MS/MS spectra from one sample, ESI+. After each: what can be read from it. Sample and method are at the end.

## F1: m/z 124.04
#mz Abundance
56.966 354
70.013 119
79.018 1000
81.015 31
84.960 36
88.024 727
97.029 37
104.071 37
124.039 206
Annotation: Low-mass fragments fit 79.018 C5H3O+. No formula scored well. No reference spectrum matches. Retention time: 500 s.

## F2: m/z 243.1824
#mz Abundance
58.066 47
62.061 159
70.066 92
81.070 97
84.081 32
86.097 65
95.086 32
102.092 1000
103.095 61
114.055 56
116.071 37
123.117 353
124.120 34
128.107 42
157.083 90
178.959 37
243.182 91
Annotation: Low-mass fragments fit 123.117 C9H15+, 114.055 C5H8NO2+, 102.092 C5H12NO+, 86.097 C5H12N+, 81.070 C6H9+, 70.066 C4H8N+, 62.061 C2H8NO+. No formula scored well. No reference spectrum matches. Retention time: 504 s.

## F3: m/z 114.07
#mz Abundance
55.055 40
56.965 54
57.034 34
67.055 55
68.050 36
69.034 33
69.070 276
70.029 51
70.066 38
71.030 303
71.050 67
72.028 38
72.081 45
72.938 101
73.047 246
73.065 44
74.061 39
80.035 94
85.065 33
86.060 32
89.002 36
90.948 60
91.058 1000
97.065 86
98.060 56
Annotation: Low-mass fragments fit 71.050 C4H7O+, 69.070 C5H9+, 67.055 C5H7+. No formula scored well. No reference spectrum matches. Retention time: 497 s.

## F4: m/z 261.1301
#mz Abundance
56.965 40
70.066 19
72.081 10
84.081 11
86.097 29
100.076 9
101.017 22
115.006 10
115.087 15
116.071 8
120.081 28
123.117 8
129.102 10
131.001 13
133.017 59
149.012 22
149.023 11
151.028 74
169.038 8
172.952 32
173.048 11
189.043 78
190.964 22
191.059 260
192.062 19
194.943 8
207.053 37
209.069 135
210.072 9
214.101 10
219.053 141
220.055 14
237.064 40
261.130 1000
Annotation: No formula scored well. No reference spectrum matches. Retention time: 499 s.

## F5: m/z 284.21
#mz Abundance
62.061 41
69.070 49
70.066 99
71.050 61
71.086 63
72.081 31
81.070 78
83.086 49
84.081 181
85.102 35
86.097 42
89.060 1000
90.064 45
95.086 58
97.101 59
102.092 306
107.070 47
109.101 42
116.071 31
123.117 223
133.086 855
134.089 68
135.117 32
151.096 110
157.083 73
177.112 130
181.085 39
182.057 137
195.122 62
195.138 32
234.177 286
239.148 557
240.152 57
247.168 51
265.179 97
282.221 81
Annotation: Low-mass fragments fit 123.117 C9H15+, 97.101 C7H13+, 95.086 C7H11+, 84.081 C5H10N+, 81.070 C6H9+, 71.086 C5H11+, 71.050 C4H7O+, 70.066 C4H8N+. Often a marker: 84.081 (lysine or pipecolate immonium); isomers are possible. No formula scored well. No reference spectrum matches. Retention time: 502 s.

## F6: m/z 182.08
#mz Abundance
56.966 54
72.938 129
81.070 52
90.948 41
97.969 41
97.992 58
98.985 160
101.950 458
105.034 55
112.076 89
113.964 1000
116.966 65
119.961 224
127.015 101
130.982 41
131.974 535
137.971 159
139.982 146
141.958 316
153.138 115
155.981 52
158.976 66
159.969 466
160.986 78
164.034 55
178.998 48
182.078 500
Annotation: Low-mass fragments fit 112.076 C6H10NO+, 81.070 C6H9+. No formula scored well. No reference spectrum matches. Retention time: 498 s.

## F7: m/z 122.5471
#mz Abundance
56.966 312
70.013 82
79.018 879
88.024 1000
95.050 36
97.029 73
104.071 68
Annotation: No formula scored well. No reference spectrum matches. Retention time: 498 s.

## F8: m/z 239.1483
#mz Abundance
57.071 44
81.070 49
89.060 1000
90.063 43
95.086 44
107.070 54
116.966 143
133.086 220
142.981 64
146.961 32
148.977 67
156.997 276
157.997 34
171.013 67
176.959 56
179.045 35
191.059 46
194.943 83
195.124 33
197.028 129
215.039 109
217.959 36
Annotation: Low-mass fragments fit 107.070 C4H11O3+, 89.060 C4H9O2+. Often a marker: 89.060 (polyethylene glycol unit); isomers are possible. No formula scored well. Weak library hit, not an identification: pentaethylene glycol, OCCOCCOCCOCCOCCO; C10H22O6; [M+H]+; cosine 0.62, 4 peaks. Retention time: 501 s.

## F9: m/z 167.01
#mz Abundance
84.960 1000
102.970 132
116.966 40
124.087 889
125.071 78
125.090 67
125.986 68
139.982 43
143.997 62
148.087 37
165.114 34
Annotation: Reads as calcium adduct ion (CaC5H7N2O2+). (p = 0.89). Retention time: 498 s.

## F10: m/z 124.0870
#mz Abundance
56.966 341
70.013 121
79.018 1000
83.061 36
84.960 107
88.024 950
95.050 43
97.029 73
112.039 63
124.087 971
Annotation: No formula scored well. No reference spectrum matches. Retention time: 499 s.

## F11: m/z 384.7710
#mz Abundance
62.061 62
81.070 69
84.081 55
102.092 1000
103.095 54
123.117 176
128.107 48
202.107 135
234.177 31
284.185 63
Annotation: Low-mass fragments fit 123.117 C9H15+, 102.092 C5H12NO+, 84.081 C5H10N+, 81.070 C6H9+, 62.061 C2H8NO+. No formula scored well. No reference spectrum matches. Retention time: 496 s.

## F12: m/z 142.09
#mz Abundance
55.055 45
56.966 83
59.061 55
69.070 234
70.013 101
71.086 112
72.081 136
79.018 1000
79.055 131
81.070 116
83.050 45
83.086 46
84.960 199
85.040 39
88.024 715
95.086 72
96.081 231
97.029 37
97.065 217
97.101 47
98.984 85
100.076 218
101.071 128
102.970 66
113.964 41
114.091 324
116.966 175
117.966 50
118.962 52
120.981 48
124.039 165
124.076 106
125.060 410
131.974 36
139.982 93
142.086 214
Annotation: No formula scored well. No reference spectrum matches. Retention time: 499 s.

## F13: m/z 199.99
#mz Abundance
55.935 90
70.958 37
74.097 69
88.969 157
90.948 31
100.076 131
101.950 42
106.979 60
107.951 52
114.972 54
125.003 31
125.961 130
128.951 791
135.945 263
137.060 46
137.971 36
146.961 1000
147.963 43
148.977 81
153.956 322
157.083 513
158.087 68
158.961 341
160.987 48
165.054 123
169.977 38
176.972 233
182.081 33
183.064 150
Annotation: Likely inorganic or metal-containing ion. (p = 0.80). Retention time: 504 s.

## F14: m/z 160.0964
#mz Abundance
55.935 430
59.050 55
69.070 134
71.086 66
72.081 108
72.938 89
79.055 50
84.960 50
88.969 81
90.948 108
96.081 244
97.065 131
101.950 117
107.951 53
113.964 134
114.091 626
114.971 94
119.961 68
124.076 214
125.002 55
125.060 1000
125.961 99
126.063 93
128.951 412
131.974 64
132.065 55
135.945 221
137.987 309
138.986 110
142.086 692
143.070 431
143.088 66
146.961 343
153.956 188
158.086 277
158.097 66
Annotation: Low-mass fragments fit 132.065 C5H10NO3+, 114.091 C6H12NO+, 97.065 C6H9O+, 96.081 C6H10N+, 72.081 C4H10N+, 71.086 C5H11+, 69.070 C5H9+. No formula scored well. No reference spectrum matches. Retention time: 499 s.

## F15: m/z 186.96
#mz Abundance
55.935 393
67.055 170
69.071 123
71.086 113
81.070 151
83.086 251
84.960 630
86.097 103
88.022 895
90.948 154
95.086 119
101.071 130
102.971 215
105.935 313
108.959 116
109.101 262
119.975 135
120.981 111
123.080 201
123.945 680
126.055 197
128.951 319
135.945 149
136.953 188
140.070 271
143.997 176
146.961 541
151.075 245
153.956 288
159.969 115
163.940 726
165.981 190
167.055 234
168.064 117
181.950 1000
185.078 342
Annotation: Likely inorganic or metal-containing ion. (p = 0.80). Retention time: 503 s.

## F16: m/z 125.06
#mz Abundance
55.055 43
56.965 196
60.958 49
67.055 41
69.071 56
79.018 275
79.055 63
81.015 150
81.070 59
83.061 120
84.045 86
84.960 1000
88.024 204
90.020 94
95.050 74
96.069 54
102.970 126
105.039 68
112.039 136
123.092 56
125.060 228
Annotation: Low-mass fragments fit 95.050 C6H7O+, 84.045 C4H6NO+, 83.061 C4H7N2+, 81.070 C6H9+, 79.055 C6H7+, 79.018 C5H3O+, 69.071 C5H9+. No formula scored well. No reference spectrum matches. Retention time: 500 s.

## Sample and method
Species: Nostoc punctiforme
MS platform: Q Exactive
Preparation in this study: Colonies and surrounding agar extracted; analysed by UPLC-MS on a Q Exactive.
Sample: medium: BG11 agar (with nitrogen); extract: colony and surrounding agar; strain: ATCC 29133 (PCC 73102); genotype: wild type
Study: Nostoc punctiforme ATCC 29133
